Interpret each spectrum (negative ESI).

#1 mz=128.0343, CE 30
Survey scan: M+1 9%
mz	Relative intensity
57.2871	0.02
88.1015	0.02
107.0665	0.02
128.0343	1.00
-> The ion is C5H6NO3-. A better scan would help confirm this. It comes off at 550 s.

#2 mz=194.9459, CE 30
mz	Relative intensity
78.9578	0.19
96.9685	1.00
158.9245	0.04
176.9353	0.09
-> Likely inorganic or metal-containing ion. It comes off at 551 s.

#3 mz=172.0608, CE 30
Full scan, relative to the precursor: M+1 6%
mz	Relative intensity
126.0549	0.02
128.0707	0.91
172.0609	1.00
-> Precursor loses CO2 to 128.0707. Ion C7H10NO4-, likely [M-H]- of C7H11NO4; structure open. A better scan would help confirm this. It comes off at 551 s.

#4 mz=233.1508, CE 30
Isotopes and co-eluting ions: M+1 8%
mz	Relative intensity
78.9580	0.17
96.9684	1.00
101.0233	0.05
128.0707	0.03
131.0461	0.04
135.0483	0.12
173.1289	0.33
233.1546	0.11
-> Precursor loses C2H4O2 to 173.1289. Fragments with one fitting formula: 101.0233 C4H5O3-. It comes off at 550 s.

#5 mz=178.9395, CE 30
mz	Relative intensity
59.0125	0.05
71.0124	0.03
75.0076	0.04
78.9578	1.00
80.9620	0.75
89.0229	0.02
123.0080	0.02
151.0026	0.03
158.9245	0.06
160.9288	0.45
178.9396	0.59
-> Likely inorganic or metal-containing ion. It comes off at 549 s.

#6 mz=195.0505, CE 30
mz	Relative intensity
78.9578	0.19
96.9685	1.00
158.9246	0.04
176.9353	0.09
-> Tentative composition C6H11O7-. Much of the strong signal is not assigned to this ion. The spectrum may be mixed. It comes off at 550 s.

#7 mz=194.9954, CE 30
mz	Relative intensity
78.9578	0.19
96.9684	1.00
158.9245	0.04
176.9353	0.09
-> Likely inorganic or metal-containing ion. The spectrum may be mixed. It comes off at 550 s.

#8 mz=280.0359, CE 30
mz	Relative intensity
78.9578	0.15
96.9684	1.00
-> Likely inorganic or metal-containing ion. A better scan would help confirm this. It comes off at 550 s.

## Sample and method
Source: Arabidopsis thaliana
MS platform: Thermo Q Exactive HF hybrid Orbitrap
Material: plant tissue
Method: HILIC amide, negative mode
Data set: Arabidopsis Nit1 knockout metabolomics
